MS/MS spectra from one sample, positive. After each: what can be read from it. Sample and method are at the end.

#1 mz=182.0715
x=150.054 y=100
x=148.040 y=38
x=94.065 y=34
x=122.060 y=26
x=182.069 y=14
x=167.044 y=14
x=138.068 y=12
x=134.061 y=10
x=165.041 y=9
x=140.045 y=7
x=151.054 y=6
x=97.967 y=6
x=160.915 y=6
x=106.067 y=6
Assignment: Fragments with one fitting formula: 94.065 C6H8N+. Formula: undetermined. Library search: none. tR 0.5 min.

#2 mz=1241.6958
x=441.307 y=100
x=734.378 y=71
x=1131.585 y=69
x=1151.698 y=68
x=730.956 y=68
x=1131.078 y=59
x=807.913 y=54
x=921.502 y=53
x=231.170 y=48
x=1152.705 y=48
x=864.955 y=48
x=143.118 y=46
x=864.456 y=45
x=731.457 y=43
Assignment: Fragments with one fitting formula: 143.118 C7H15N2O+. Formula: undetermined. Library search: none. tR 5.0 min.

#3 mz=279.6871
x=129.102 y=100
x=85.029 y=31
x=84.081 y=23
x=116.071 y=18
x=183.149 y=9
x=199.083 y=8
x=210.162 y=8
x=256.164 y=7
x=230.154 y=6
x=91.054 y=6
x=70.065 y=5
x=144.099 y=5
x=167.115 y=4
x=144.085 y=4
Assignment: Fragments with one fitting formula: 70.065 C4H8N+. Formula: undetermined. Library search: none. tR 2.9 min.

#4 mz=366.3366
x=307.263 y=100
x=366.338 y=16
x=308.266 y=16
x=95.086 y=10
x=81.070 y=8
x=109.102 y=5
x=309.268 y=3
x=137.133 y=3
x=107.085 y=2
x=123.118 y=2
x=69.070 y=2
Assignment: Ion C23H44NO2+, likely [M]+ of C23H44NO2; structure open. Confidence 0.90. tR 7.0 min.
Assigned peaks: 81.070 = C6H9+; 95.086 = C7H11+; 109.102 = C8H13+; 307.263 = C20H35O2+ loss of C3H9N; 366.338 = precursor

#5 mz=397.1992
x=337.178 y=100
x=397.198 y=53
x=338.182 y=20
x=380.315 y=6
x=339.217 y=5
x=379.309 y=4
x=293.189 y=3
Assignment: Best ion formula, uncertain: C22H30NaO5+. Confidence 0.89. tR 6.0 min.
Assigned peaks: 337.178 = C20H26NaO3+ loss of C2H4O2; 397.198 = precursor

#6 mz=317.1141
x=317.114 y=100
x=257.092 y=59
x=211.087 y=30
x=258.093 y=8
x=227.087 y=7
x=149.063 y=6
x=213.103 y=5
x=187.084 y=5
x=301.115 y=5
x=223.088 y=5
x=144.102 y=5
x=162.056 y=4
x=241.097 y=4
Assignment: Precursor loses C2H4O2 to 257.092. Ranked ion formulas (unconfirmed): C16H17N2O5+ 0.53. If right, neutral C16H16N2O5, [M+H]+. If C16H17N2O5+: peaks explained: 257.092 C14H13N2O3+, 241.097 C14H13N2O2+, 213.103 C13H13N2O+, 211.087 C13H11N2O+, 162.056 C9H8NO2+. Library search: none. tR 0.9 min.

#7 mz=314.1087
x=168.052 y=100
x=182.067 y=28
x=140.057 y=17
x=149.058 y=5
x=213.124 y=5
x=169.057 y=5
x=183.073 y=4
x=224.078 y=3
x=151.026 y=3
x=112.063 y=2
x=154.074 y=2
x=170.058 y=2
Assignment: [M+H]+ of C11H15N5O6; a weak lead is COC1C(O)C(CO)OC1n1c(=O)[nH]c2c(=O)[nH]c(N)nc21 or something close to it. Likely class: Purine nucleosides. Confidence 0.51. tR 0.6 min.
Assigned peaks: 168.052 = C5H6N5O2+; 182.067 = C6H8N5O2+
Ranked candidates for C11H15N5O6 [M+H]+: CC1(O)C(O)C(CO)OC1n1c(=O)[nH]c2c(=O)[nH]c(N)nc21 0.11; COC1C(O)C(CO)OC1n1c(=O)[nH]c2c(=O)[nH]c(N)nc21 0.04; COCC1OC(n2c(=O)[nH]c3c(=O)[nH]c(N)nc32)C(O)C1O 0.04; none of these 0.81

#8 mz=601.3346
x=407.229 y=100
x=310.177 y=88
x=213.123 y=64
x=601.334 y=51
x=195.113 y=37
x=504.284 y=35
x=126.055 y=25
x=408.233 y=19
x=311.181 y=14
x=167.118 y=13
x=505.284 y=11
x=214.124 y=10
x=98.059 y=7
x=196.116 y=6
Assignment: [M+H]+ of C30H44N6O7; probably O=C(O)C1CCCN1C(=O)C1CCCN1C(=O)C1CCCN1C(=O)C1CCCN1C(=O)C1CCCN1C(=O)C1CCCN1 or a near isomer. Confidence 0.74. tR 2.8 min.
Assigned peaks: 98.059 = C5H8NO+; 126.055 = C6H8NO2+; 167.118 = C9H15N2O+; 195.113 = C10H15N2O2+; 213.123 = C10H17N2O3+; 310.177 = C15H24N3O4+; 407.229 = C20H31N4O5+; 601.334 = precursor
Ranked candidates for C30H44N6O7 [M+H]+: O=C(O)C1CCCN1C(=O)C1CCCN1C(=O)C1CCCN1C(=O)C1CCCN1C(=O)C1CCCN1C(=O)C1CCCN1 0.74; none of these 0.26

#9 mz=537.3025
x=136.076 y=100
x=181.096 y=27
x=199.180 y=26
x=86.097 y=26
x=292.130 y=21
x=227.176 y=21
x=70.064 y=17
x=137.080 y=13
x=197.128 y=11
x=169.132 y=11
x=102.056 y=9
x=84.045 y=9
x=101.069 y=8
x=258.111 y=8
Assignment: Fragments with one fitting formula: 136.076 C8H10NO+, 86.097 C5H12N+. Formula: undetermined. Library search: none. tR 4.7 min.

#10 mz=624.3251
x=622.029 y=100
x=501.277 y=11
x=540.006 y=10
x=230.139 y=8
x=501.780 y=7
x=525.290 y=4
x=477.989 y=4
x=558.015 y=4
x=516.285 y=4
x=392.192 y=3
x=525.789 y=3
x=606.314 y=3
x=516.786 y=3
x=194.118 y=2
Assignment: Best ion formula, uncertain: C28H50NO14+. This spectrum alone may not be enough to confirm it. Some main peaks are unassigned, so the spectrum may be mixed. tR 3.7 min.

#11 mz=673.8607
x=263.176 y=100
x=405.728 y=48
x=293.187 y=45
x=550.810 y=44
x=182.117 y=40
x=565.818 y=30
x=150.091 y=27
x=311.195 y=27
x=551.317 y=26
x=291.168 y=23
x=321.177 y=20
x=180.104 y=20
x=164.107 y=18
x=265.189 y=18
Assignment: Fragments with one fitting formula: 164.107 C10H14NO+, 150.091 C9H12NO+. Formula: undetermined. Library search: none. tR 3.8 min.

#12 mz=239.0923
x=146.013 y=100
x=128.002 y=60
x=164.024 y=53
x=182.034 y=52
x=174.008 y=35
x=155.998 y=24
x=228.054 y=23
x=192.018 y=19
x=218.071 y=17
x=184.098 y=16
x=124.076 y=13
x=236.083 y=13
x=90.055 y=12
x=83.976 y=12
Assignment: Reads as calcium adduct ion (CaC6H19N2O5+). Confidence 0.64. tR 0.8 min.

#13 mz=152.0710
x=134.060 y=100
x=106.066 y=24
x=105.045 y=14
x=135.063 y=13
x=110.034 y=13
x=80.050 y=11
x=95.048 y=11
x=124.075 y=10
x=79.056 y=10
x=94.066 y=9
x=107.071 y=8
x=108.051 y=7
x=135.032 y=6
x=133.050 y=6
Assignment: Ion C8H10NO2+, likely [M+H]+ of C8H9NO2; structure open. Confidence 0.73. tR 0.4 min.
Assigned peaks: 80.050 = C5H6N+ loss of C3H4O2; 94.066 = C6H8N+ loss of C2H2O2; 95.048 = C6H7O+ loss of C2H3NO; 106.066 = C7H8N+ loss of CH2O2; 124.075 = C7H10NO+ loss of CO; 134.060 = C8H8NO+ loss of H2O

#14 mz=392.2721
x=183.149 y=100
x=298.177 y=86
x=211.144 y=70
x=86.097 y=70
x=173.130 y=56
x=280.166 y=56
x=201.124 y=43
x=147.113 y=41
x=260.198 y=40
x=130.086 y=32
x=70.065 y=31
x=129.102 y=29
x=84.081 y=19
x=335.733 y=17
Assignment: Fragments with one fitting formula: 147.113 C6H15N2O2+, 86.097 C5H12N+, 84.081 C5H10N+, 70.065 C4H8N+. Formula: undetermined. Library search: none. tR 3.7 min.

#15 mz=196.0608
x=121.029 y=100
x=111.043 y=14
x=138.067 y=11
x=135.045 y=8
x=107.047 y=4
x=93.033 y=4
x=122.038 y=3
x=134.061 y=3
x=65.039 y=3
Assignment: Best ion formula, uncertain: C9H10NO4+. This spectrum alone may not be enough to confirm it. Confidence 0.70. tR 1.0 min.
Assigned peaks: 111.043 = C6H7O2+ loss of C3H3NO2; 121.029 = C7H5O2+ loss of C2H5NO2; 135.045 = C8H7O2+ loss of CH3NO2

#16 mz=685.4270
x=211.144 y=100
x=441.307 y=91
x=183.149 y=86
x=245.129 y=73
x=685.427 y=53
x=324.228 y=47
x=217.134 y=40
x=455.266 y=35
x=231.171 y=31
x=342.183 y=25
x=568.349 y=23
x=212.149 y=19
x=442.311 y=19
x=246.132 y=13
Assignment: [M+H]+ of C36H56N6O7; a weak lead is CCC(C)C(NC(=O)C(NC(=O)C1CCCN1C(=O)C(Cc1ccccc1)NC(=O)C1CCCN1)C(C)CC)C(=O)NC(C(=O)O)C(C)C or something close to it. Likely class: Polypeptides. Confidence 0.52. tR 4.3 min.
Assigned peaks: 183.149 = C10H19N2O+; 211.144 = C11H19N2O2+; 217.134 = C13H17N2O+; 231.171 = C11H23N2O3+; 245.129 = C14H17N2O2+; 324.228 = C17H30N3O3+; 441.307 = C22H41N4O5+; 455.266 = C25H35N4O4+; 568.349 = C31H46N5O5+; 685.427 = precursor
Ranked candidates for C36H56N6O7 [M+H]+: CCC(C)C(NC(=O)C(NC(=O)C1CCCN1C(=O)C(Cc1ccccc1)NC(=O)C1CCCN1)C(C)CC)C(=O)NC(C(=O)O)C(C)C 0.16; none of these 0.84

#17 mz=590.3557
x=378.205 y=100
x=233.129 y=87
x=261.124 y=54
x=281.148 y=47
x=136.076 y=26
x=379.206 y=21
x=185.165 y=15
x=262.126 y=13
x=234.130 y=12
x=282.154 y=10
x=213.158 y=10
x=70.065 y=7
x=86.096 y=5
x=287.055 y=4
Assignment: Ion C30H48N5O7+, likely [M+H]+ of C30H47N5O7; structure open. Likely class: Polypeptides. Confidence 0.89. tR 3.7 min.
Assigned peaks: 70.065 = C4H8N+; 86.096 = C5H12N+; 136.076 = C8H10NO+; 185.165 = C10H21N2O+; 233.129 = C13H17N2O2+; 261.124 = C14H17N2O3+; 378.205 = C21H30O6+•

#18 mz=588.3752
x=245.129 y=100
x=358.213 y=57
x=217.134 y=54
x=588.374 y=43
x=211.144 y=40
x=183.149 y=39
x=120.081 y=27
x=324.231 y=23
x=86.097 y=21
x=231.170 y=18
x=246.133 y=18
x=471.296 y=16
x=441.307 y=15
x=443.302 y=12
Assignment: [M+H]+ of C31H49N5O6; a weak lead is CCC(C)C(NC(=O)C1CCCN1C(=O)C(N)Cc1ccccc1)C(=O)NC(CC(C)C)C(=O)NC(C(=O)O)C(C)C or something close to it. Likely class: Polypeptides. Confidence 0.52. tR 4.2 min.
Assigned peaks: 86.097 = C5H12N+; 120.081 = C8H10N+; 183.149 = C10H19N2O+; 211.144 = C11H19N2O2+; 217.134 = C13H17N2O+; 231.170 = C11H23N2O3+; 245.129 = C14H17N2O2+; 358.213 = C20H28N3O3+; 441.307 = C22H41N4O5+; 443.302 = C25H39N4O3+; 471.296 = C26H39N4O4+; 588.374 = precursor
Ranked candidates for C31H49N5O6 [M+H]+: CCC(C)C(NC(=O)C(NC(=O)C1CCCN1C(=O)C(N)Cc1ccccc1)C(C)CC)C(=O)NC(C(=O)O)C(C)C 0.15; CCC(C)C(NC(=O)C1CCCN1C(=O)C(N)Cc1ccccc1)C(=O)NC(CC(C)C)C(=O)NC(C(=O)O)C(C)C 0.04; none of these 0.81

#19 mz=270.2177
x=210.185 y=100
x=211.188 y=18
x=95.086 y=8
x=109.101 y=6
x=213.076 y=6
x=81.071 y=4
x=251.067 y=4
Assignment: Ion C14H28N3O2+, likely [M+H]+ of C14H27N3O2; structure open. Confidence 0.88. tR 4.1 min.
Assigned peaks: 81.071 = C6H9+; 95.086 = C7H11+; 109.101 = C8H13+; 210.185 = C13H24NO+ loss of CH4N2O

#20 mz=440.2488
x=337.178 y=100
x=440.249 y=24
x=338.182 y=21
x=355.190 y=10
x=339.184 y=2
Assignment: Ion C25H36NaO5+, likely [M+Na]+ of C25H36O5; structure open. The selected precursor is its M+1 isotope peak. Confidence 0.86. tR 7.1 min.

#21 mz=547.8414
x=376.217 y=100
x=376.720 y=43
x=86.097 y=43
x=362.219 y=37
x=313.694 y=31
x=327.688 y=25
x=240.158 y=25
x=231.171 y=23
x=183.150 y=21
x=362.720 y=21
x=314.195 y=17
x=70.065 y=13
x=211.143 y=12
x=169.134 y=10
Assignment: Fragments with one fitting formula: 169.134 C9H17N2O+, 86.097 C5H12N+, 70.065 C4H8N+. Formula: undetermined. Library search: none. tR 4.2 min.

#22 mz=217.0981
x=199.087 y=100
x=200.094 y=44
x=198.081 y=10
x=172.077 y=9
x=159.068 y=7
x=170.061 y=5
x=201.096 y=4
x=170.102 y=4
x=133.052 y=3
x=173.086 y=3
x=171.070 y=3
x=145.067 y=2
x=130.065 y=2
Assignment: Ion C12H13N2O2+, likely [M+H]+ of C12H12N2O2; structure open. Confidence 0.87. tR 2.9 min.
Assigned peaks: 170.061 = C11H8NO+ loss of CH5NO; 199.087 = C12H11N2O+ loss of H2O; 200.094 = C12H12N2O+•
Ranked candidates for C12H12N2O2 [M+H]+: 2-[(E)-hydroxyiminomethyl]-5,7-dimethylquinolin-8-ol, Cc1cc(C)c2ccc(C=NO)nc2c1O 0.12; ON=C1CCc2cc3c(cc21)C(=NO)CC3 0.05; 3-hydroxyimino-4-methyl-1,2-dihydrocyclopenta[b]indol-7-ol, Cn1c2c(c3cc(O)ccc31)CCC2=NO 0.03; none of these 0.80

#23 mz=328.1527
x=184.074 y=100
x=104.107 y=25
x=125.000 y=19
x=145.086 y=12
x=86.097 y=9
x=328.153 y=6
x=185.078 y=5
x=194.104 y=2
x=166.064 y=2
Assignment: Ion C12H27NO7P+, likely [M+H]+ of C12H26NO7P; structure open. Likely class: Glycerophospholipids. Confidence 0.85. tR 0.8 min.
Assigned peaks: 86.097 = C5H12N+; 104.107 = C5H14NO+; 125.000 = C2H6O4P+; 145.086 = C7H13O3+; 184.074 = C5H15NO4P+; 328.153 = precursor

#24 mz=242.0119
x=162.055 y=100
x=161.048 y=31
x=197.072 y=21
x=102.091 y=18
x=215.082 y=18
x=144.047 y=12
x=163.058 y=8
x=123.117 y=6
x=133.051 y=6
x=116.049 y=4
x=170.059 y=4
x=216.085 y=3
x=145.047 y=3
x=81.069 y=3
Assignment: Best ion formula, uncertain: C9H8NO5S+. This spectrum alone may not be enough to confirm it. Confidence 0.70. tR 2.7 min.
Assigned peaks: 161.048 = C9H7NO2+•; 162.055 = C9H8NO2+ loss of SO3

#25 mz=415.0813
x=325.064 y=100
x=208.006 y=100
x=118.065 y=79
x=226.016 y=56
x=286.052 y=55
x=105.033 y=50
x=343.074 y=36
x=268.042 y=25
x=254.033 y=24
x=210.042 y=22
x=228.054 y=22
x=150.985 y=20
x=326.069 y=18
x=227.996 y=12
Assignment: Fragments with one fitting formula: 118.065 C8H8N+. Formula: undetermined. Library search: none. tR 1.8 min.

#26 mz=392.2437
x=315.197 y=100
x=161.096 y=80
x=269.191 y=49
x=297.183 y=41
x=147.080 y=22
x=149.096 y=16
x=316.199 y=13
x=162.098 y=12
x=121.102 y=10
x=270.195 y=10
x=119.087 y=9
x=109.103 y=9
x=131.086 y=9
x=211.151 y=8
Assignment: Best ion formula, uncertain: C22H34NO5+. This ion alone may not settle the call. Confidence 0.88. tR 6.0 min.
Assigned peaks: 121.102 = C9H13+; 131.086 = C10H11+; 147.080 = C10H11O+; 149.096 = C10H13O+; 161.096 = C11H13O+; 269.191 = C19H25O+

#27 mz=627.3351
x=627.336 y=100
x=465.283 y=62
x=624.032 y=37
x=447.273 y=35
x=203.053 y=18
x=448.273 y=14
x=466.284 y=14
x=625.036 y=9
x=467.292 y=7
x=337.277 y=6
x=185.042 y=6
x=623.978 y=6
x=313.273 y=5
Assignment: Ion C30H52NaO12+, likely [M+Na]+ of C30H52O12; structure open. Confidence 0.83. tR 6.5 min.
Assigned peaks: 185.042 = C6H10NaO5+; 203.053 = C6H12NaO6+; 313.273 = C19H37O3+; 447.273 = C24H40NaO6+; 465.283 = C24H42NaO7+; 627.336 = precursor
Ranked candidates for C30H52O12 [M+Na]+: CCCCCC=CCC=CCCCCCCCC(=O)OCC1(OC2OC(CO)C(O)C(O)C2O)OC(CO)C(O)C1O 0.18; CCCCCC=CCC=CCCCCCCCC(=O)OC1C(O)C(CO)OC1(CO)OC1OC(CO)C(O)C(O)C1O 0.09; CCCCCC=CCC=CCCCCCCCC(=O)OCC1OC(OC2(CO)OC(CO)C(O)C2O)C(O)C(O)C1O 0.09; CCCCCC=CCC=CCCCCCCCC(=O)C1(O)C(O)C(CO)OC(OC2(CO)OC(CO)C(O)C2O)C1O 0.04; none of these 0.60

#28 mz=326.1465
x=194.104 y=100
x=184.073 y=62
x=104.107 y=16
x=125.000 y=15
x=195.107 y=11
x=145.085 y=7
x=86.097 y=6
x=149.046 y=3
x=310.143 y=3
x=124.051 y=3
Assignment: Precursor loses C5H8O4 to 194.104. Fragments with one fitting formula: 104.107 C5H14NO+, 86.097 C5H12N+. Formula: undetermined. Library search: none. tR 0.8 min.

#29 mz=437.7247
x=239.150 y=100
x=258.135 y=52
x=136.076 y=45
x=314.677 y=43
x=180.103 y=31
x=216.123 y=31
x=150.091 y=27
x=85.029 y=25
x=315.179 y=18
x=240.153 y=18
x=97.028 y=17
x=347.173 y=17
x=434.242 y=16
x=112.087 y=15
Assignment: Fragments with one fitting formula: 136.076 C8H10NO+, 112.087 C5H10N3+, 85.029 C4H5O2+. Formula: undetermined. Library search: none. tR 3.0 min.

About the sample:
Source given for the study: food metagenome
Instrument: maXis
Preparation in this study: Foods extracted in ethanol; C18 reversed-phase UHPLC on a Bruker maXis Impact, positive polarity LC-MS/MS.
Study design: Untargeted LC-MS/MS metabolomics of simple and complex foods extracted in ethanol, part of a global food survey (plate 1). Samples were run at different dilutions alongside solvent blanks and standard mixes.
Extract: ethanol
Material: food
Method: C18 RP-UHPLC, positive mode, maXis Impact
Dose: 1x dilution
Project: FOOD Project - Plate 1
